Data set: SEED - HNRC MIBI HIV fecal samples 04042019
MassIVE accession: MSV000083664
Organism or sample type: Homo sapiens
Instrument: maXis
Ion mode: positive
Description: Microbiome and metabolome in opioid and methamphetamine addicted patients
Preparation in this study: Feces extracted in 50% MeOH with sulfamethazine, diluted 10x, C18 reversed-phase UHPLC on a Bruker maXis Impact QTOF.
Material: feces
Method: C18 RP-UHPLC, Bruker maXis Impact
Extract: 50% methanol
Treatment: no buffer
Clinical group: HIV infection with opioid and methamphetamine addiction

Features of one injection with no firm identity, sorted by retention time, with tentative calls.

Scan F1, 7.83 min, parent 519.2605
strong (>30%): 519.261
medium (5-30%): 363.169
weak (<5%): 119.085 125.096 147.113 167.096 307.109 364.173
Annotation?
Tentative composition C32H36N2NaO3+. Another ion of the same compound would help confirm this. Estimated probability 0.76.
Peak formulas, by exact mass: m/z 119.085 C9H11+; m/z 125.096 C8H13O+; m/z 519.261 precursor

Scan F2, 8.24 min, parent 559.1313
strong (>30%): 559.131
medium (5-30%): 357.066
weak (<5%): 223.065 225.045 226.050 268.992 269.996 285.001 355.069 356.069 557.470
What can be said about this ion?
Likely siloxane background ion. A better scan would help confirm this. Estimated probability 0.93.

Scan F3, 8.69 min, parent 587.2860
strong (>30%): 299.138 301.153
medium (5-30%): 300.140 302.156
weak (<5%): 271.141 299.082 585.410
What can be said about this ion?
Tentative composition C33H39N4O6+. Class: Tetrapyrroles and derivatives. Estimated probability 0.73.
Peak formulas, by exact mass: m/z 301.153 C17H21N2O3+

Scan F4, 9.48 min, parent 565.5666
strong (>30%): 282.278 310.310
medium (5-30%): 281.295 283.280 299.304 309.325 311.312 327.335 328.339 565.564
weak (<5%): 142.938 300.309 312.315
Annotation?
Likely N-[2-(hexadecanoylamino)ethyl]octadecanamide, CCCCCCCCCCCCCCCCCC(=O)NCCNC(=O)CCCCCCCCCCCCCCC or a close isomer (C36H72N2O2, [M+H]+). Class: Fatty Acyls. Estimated probability 0.73.
Peak formulas, by exact mass: m/z 281.295 C18H37N2+; m/z 282.278 C18H36NO+; m/z 299.304 C18H39N2O+; m/z 309.325 C20H41N2+; m/z 310.310 C20H40NO+; m/z 327.335 C20H43N2O+; m/z 565.564 precursor
Chance of each structure for C36H72N2O2 [M+H]+: 0.73 N-[2-(hexadecanoylamino)ethyl]octadecanamide, CCCCCCCCCCCCCCCCCC(=O)NCCNC(=O)CCCCCCCCCCCCCCC; 0.27 something else

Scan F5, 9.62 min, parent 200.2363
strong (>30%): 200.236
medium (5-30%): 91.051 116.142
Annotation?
Ion formula C13H30N+; adduct and structure open. Class: Organonitrogen compounds. Estimated probability 1.00.
Peak formulas, by exact mass: m/z 116.142 C7H18N+ (C6H12 lost); m/z 200.236 precursor

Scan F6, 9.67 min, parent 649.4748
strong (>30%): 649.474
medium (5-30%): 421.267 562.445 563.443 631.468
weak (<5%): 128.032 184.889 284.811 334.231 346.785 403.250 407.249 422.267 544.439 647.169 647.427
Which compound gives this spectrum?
Likely formula C35H66N2O7 ([M+Na]+, ion C35H66N2NaO7+). Class: Carboxylic acids and derivatives. Estimated probability 0.98.
Peak formulas, by exact mass: m/z 334.231 C18H33NNaO3+; m/z 407.249 C20H36N2NaO5+; m/z 421.267 C21H38N2NaO5+; m/z 563.443 C33H59N2O5+ (C2H7NaO2 lost); m/z 649.474 precursor
Chance of each structure for C35H66N2O7 [M+Na]+: 0.15 NAGlySer 14:0/16:0, CCCCCCCCCCCCCC(=O)OC(CCCCCCCC)CCCCCCC(=O)NCC(=O)NC(CO)C(=O)O; 0.07 CC(C)CCCCCCCCCCC(=O)OC(CCCCCCCCCCC(C)C)CC(=O)NCC(=O)NC(CO)C(=O)O (in silico); 0.05 CCCCCCCCCCCCCC(=O)OC(CCCCCCCCCCCCC)CC(=O)NCC(=O)NC(CO)C(=O)O (in silico); 0.73 something else

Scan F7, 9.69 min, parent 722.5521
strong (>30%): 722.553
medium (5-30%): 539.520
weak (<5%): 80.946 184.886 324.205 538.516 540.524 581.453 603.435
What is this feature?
Tentatively the lipid HexCer 34:1;O2 (C40H77NO8, [M+Na]+). Another ion of the same compound would help confirm this. Estimated probability 0.58.
Peak formulas, by exact mass: m/z 538.516 C34H68NO3+; m/z 539.520 C38H67O+; m/z 581.453 C38H61O4+; m/z 722.553 precursor

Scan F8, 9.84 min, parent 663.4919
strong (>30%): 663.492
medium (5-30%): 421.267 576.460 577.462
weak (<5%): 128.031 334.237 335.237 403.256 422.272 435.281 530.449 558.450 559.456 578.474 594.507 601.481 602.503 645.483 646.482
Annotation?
Tentatively Topostin D (D640), CCCCCCCCCCCCCC(CC(=O)NCC(=O)NC(CO)C(=O)O)OC(=O)CCCCCCCCCCCC(C)C or a related isomer (C36H68N2O7, [M+Na]+). Class: Carboxylic acids and derivatives. Estimated probability 0.53.
Peak formulas, by exact mass: m/z 128.031 C3H7NNaO3+; m/z 334.237 C20H32NO3+; m/z 403.256 C21H36N2NaO4+; m/z 421.267 C21H38N2NaO5+; m/z 435.281 C22H40N2NaO5+; m/z 559.456 C32H63O7+; m/z 594.507 C36H68NO5+ (NNaO2 lost); m/z 645.483 C36H66N2NaO6+ (H2O lost); m/z 663.492 precursor
Chance of each structure for C36H68N2O7 [M+Na]+: 0.30 CC(C)CCCCCCCCCCCC(=O)OC(CCCCCCCCCCC(C)C)CC(=O)NCC(=O)NC(CO)C(=O)O; 0.11 Topostin D (D640), CCCCCCCCCCCCCC(CC(=O)NCC(=O)NC(CO)C(=O)O)OC(=O)CCCCCCCCCCCC(C)C; 0.04 NAGlySer 15:0/16:0, CCCCCCCCCCCCCCC(=O)OC(CCCCCCCC)CCCCCCC(=O)NCC(=O)NC(CO)C(=O)O; 0.03 CC(C)CCCCCCCCCCCC(CC(=O)NCC(=O)NC(CO)C(=O)O)OC(=O)CCCCCCCCCCC(C)C (in silico); 0.52 something else

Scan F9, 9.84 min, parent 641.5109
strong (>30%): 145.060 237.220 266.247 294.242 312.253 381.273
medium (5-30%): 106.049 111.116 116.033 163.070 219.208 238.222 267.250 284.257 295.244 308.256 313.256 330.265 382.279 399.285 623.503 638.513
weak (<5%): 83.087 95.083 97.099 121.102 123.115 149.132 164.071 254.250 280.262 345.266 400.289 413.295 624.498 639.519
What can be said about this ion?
Ion formula C36H69N2O7+; adduct and structure open. Class: Carboxylic acids and derivatives. A better scan would help confirm this. Estimated probability 0.92.
Peak formulas, by exact mass: m/z 106.049 C3H8NO3+; m/z 111.116 C8H15+; m/z 116.033 C4H6NO3+; m/z 123.115 C9H15+; m/z 145.060 C5H9N2O3+; m/z 149.132 C11H17+; m/z 163.070 C5H11N2O4+; m/z 219.208 C16H27+; m/z 237.220 C16H29O+; m/z 266.247 C17H32NO+; m/z 280.262 C18H34NO+; m/z 284.257 C17H34NO2+; m/z 294.242 C18H32NO2+; m/z 308.256 C19H34NO2+; m/z 312.253 C18H34NO3+; m/z 381.273 C21H37N2O4+; m/z 399.285 C21H39N2O5+

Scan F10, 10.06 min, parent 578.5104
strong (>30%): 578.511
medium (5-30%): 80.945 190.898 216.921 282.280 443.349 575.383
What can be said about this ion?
Ion formula C34H69NNaO4+; adduct and structure open. Another ion of the same compound would help confirm this.

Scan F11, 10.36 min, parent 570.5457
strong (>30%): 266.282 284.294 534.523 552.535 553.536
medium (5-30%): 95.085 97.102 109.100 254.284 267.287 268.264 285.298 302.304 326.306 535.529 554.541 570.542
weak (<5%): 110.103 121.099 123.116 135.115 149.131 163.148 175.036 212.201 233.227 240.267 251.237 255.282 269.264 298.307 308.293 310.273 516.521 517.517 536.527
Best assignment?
Tentatively the lipid Cer 35:0;O3 (C35H71NO4, [M+H]+). Estimated probability 0.52.
Peak formulas, by exact mass: m/z 95.085 C7H11+; m/z 109.100 C8H13+; m/z 254.284 C17H36N+; m/z 266.282 C18H36N+; m/z 268.264 C17H34NO+; m/z 284.294 C18H38NO+; m/z 302.304 C18H40NO2+; m/z 326.306 C20H40NO2+; m/z 534.523 C35H68NO2+ (2 H2O lost); m/z 552.535 C35H70NO3+ (H2O lost); m/z 570.542 precursor

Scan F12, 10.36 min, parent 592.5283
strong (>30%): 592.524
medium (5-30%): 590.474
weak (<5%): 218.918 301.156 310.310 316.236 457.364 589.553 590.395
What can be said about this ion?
Ion formula C35H71NNaO4+; adduct and structure open. Another ion of the same compound would help confirm this.

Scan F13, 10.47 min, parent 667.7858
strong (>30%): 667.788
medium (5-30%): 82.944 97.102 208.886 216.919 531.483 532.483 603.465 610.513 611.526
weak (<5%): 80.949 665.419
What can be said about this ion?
Likely inorganic or metal-containing ion. A better scan would help confirm this. Estimated probability 0.75.

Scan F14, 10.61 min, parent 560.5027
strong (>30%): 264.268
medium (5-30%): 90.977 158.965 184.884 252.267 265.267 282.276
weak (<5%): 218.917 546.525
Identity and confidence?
Probably Cer 34:1;O2, C34H67NO3, as [M+Na]+. Another ion of the same compound would help confirm this. Estimated probability 0.73.
Peak formulas, by exact mass: m/z 252.267 C17H34N+; m/z 264.268 C18H34N+; m/z 282.276 C18H36NO+

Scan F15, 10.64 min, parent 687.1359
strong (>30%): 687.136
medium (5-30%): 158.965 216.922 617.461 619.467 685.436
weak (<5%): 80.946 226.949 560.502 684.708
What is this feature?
Likely inorganic or metal-containing ion. A better scan would help confirm this. Estimated probability 0.77.

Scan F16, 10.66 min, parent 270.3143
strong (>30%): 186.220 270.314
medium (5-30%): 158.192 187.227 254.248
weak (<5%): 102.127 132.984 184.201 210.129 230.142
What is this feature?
Ion formula C18H40N+; adduct and structure open. Class: Organonitrogen compounds. A better scan would help confirm this. Estimated probability 0.97.
Peak formulas, by exact mass: m/z 102.127 C6H16N+; m/z 186.220 C12H28N+ (C6H12 lost); m/z 270.314 precursor
